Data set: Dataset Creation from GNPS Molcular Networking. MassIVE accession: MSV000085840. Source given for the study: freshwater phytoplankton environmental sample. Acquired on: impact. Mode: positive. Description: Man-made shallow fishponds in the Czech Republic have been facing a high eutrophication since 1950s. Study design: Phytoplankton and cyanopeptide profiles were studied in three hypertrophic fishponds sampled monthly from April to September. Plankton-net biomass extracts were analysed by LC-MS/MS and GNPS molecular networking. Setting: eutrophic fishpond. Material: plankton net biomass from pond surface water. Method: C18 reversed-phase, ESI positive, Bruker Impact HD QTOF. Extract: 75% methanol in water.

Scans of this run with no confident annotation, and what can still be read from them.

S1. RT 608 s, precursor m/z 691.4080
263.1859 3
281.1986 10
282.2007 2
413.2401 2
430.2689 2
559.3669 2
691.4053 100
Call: Ion C34H55N6O9+, likely [M+H]+ of C34H54N6O9; structure open. Likely class: Carboxylic acids and derivatives. Estimated probability 0.84.
Peaks: 413.2401 C19H33N4O6+; 691.4053 C34H55N6O9+ precursor
Structure candidates for C34H54N6O9 [M+H]+, most likely first: Aeruginoside 126B, CC(C)CC(NC(=O)C(O)Cc1ccccc1)C(=O)N1C(C(=O)NCCCCN=C(N)N)CC2CCC(OC3OCC(O)C(O)C3O)CC21, p=0.44; none of these, p=0.56

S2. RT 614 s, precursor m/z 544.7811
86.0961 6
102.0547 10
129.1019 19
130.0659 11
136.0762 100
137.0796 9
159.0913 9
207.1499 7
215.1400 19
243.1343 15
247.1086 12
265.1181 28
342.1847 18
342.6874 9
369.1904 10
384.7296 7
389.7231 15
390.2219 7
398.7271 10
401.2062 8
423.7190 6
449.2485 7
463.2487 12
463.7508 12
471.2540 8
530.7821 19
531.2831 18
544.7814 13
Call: Small ions: 130.0659 C9H8N+, 102.0547 C4H8NO2+, 86.0961 C5H12N+. No formula scored well. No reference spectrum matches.

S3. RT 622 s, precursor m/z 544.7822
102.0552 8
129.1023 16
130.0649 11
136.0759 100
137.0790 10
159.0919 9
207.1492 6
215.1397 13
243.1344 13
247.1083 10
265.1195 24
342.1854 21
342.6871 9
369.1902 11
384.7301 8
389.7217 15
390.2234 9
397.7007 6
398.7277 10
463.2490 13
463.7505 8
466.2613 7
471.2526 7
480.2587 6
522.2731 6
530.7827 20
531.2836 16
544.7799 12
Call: Small ions: 159.0919 C10H11N2+, 102.0552 C4H8NO2+. No formula scored well. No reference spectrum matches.

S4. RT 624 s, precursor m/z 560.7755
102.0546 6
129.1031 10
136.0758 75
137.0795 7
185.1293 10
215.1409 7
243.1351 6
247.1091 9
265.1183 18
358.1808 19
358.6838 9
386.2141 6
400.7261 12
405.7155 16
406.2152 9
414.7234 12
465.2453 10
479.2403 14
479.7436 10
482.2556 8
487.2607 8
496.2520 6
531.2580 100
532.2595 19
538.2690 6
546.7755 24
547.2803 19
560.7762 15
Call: Small ions: 129.1031 C6H13N2O+, 102.0546 C4H8NO2+. No formula scored well. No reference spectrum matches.

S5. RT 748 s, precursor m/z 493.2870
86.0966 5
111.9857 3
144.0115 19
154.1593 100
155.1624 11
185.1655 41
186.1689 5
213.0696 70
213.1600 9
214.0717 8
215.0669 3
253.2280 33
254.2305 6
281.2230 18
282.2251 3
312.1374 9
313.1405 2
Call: Small ions: 154.1593 C10H20N+, 86.0966 C5H12N+. No formula scored well. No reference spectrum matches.

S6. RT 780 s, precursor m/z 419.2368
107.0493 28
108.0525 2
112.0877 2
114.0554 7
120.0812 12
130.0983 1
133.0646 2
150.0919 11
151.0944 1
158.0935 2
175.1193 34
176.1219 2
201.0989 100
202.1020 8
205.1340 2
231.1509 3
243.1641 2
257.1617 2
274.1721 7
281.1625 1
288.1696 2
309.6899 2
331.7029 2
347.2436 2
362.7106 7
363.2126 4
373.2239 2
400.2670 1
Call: Small ions: 120.0812 C8H10N+, 114.0554 C5H8NO2+. No formula scored well. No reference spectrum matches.

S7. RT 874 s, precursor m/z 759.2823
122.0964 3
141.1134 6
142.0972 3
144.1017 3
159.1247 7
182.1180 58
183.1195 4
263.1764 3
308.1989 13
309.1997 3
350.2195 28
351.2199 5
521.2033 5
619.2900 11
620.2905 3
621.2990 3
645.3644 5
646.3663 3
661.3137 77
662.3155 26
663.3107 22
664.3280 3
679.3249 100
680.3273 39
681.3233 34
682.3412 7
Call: Ion C32H48ClN6O11S+, likely [M+H]+ of C32H47ClN6O11S; structure open. Likely class: Carboxylic acids and derivatives. Estimated probability 0.88.
Peaks: 141.1134 C6H13N4+; 159.1247 C6H15N4O+; 679.3249 C32H48ClN6O8+ (loss of SO3)

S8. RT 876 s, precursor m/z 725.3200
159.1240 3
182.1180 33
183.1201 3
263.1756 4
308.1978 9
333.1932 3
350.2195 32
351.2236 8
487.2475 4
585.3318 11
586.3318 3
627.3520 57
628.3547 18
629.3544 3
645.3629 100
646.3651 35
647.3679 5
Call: Neutral losses: SO3 to 645.3629. Candidate ion formulas, none certain: C39H50N4NaO4S2+ (score 0.08, explains 100%). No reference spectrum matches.

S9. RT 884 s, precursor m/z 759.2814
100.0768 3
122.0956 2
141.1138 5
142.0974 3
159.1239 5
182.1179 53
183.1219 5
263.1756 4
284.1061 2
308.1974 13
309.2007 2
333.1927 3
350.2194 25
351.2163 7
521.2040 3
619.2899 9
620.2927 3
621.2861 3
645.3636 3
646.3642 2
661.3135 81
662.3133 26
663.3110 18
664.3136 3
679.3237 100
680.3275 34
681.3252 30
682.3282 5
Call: Ion C32H48ClN6O11S+, likely [M+H]+ of C32H47ClN6O11S; structure open. Likely class: Carboxylic acids and derivatives. Estimated probability 0.88.
Peaks: 141.1138 C6H13N4+; 159.1239 C6H15N4O+; 679.3237 C32H48ClN6O8+ (loss of SO3)

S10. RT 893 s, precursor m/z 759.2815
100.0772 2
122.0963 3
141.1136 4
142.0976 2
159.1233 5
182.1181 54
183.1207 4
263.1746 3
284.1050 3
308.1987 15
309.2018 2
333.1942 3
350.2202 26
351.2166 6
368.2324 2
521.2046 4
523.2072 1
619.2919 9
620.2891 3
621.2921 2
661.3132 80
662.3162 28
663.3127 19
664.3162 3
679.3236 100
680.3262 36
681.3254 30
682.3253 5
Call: Ion C32H48ClN6O11S+, likely [M+H]+ of C32H47ClN6O11S; structure open. Likely class: Carboxylic acids and derivatives. Estimated probability 0.88.
Peaks: 141.1136 C6H13N4+; 159.1233 C6H15N4O+; 679.3236 C32H48ClN6O8+ (loss of SO3)

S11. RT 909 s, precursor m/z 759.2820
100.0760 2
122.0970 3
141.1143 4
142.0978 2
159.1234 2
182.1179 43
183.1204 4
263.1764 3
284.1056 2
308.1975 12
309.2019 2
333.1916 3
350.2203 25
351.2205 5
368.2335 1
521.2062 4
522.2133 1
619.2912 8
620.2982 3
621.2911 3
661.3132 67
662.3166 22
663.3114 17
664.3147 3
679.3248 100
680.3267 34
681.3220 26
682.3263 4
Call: Ion C32H48ClN6O11S+, likely [M+H]+ of C32H47ClN6O11S; structure open. Estimated probability 0.88.
Peaks: 679.3248 C32H48ClN6O8+ (loss of SO3)

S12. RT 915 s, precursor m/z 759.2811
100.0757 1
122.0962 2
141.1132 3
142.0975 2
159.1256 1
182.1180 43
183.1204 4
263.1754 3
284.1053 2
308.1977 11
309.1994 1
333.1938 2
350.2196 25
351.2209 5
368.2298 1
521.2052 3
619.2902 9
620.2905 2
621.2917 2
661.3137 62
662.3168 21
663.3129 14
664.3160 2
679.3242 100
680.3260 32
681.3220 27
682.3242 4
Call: Ion C32H48ClN6O11S+, likely [M+H]+ of C32H47ClN6O11S; structure open. Likely class: Carboxylic acids and derivatives. Estimated probability 0.88.
Peaks: 679.3242 C32H48ClN6O8+ (loss of SO3)

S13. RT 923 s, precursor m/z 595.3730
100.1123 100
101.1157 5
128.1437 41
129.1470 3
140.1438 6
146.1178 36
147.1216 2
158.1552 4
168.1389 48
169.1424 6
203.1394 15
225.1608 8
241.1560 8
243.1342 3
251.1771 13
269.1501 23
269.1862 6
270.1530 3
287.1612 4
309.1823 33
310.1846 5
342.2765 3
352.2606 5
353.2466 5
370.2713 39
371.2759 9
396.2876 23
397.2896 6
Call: Small ions: 140.1438 C9H18N+, 128.1437 C8H18N+, 100.1123 C6H14N+. No formula scored well. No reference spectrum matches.

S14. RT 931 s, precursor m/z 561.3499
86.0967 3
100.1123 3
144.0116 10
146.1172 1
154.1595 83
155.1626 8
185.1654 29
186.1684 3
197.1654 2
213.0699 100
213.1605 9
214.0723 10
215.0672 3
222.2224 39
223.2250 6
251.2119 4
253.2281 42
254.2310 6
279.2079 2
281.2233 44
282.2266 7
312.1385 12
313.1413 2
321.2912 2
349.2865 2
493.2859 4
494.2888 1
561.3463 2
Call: [M+H]+ of C30H48N4O4S; a weak lead is Aeruginosamide, CCC(C)C(C(=O)NC(C(=O)N1CCCC1c1nc(C(=O)OC)cs1)C(C)C)N(CC=C(C)C)CC=C(C)C or something close to it. Likely class: Carboxylic acids and derivatives. Estimated probability 0.56.
Peaks: 144.0116 C5H6NO2S+; 154.1595 C10H20N+; 185.1654 C10H21N2O+; 213.1605 C11H21N2O2+; 222.2224 C15H28N+; 251.2119 C15H27N2O+; 253.2281 C15H29N2O+; 281.2233 C16H29N2O2+; 312.1385 C14H22N3O3S+; 493.2859 C25H41N4O4S+ (loss of C5H8); 561.3463 C30H49N4O4S+ precursor
Structure candidates for C30H48N4O4S [M+H]+, most likely first: Aeruginosamide, CCC(C)C(C(=O)NC(C(=O)N1CCCC1c1nc(C(=O)OC)cs1)C(C)C)N(CC=C(C)C)CC=C(C)C, p=0.56; COC(=O)c1csc(C2CCCN2C(=O)C(NC(=O)C(CC(C)C)N(CC=C(C)C)CC=C(C)C)C(C)C)n1 (in silico), p=0.04; none of these, p=0.40

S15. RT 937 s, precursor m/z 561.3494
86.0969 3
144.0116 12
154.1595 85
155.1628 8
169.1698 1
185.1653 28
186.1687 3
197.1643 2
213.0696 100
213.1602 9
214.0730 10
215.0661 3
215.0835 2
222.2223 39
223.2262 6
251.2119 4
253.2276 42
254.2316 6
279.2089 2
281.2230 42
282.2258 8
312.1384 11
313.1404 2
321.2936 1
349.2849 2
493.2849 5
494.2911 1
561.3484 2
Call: [M+H]+ of C30H48N4O4S; a weak lead is Aeruginosamide, CCC(C)C(C(=O)NC(C(=O)N1CCCC1c1nc(C(=O)OC)cs1)C(C)C)N(CC=C(C)C)CC=C(C)C or something close to it. Likely class: Carboxylic acids and derivatives. Estimated probability 0.56.
Peaks: 144.0116 C5H6NO2S+; 154.1595 C10H20N+; 185.1653 C10H21N2O+; 213.1602 C11H21N2O2+; 222.2223 C15H28N+; 253.2276 C15H29N2O+; 281.2230 C16H29N2O2+; 312.1384 C14H22N3O3S+; 493.2849 C25H41N4O4S+ (loss of C5H8); 561.3484 C30H49N4O4S+ precursor
Structure candidates for C30H48N4O4S [M+H]+, most likely first: Aeruginosamide, CCC(C)C(C(=O)NC(C(=O)N1CCCC1c1nc(C(=O)OC)cs1)C(C)C)N(CC=C(C)C)CC=C(C)C, p=0.56; COC(=O)c1csc(C2CCCN2C(=O)C(NC(=O)C(CC(C)C)N(CC=C(C)C)CC=C(C)C)C(C)C)n1 (in silico), p=0.04; none of these, p=0.40

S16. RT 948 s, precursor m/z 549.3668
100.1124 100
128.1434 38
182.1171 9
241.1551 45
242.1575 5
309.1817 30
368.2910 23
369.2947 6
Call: Small ions: 128.1434 C8H18N+, 100.1124 C6H14N+. No formula scored well. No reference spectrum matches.

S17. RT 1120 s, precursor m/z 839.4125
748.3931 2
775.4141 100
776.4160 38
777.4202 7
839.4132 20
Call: Ion C39H60N8NaO9S+, likely [M+Na]+ of C39H60N8O9S; structure open. Likely class: Carboxylic acids and derivatives. Estimated probability 0.85.

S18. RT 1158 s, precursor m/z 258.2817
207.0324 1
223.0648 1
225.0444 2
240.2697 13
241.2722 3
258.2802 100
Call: Tentative composition C16H36NO+. Estimated probability 0.79.
Peaks: 240.2697 C16H34N+ (loss of H2O); 258.2802 C16H36NO+ precursor

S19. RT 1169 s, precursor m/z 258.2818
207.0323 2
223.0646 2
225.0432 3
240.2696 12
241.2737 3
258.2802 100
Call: Tentative composition C16H36NO+. Estimated probability 0.79.
Peaks: 240.2696 C16H34N+ (loss of H2O); 258.2802 C16H36NO+ precursor
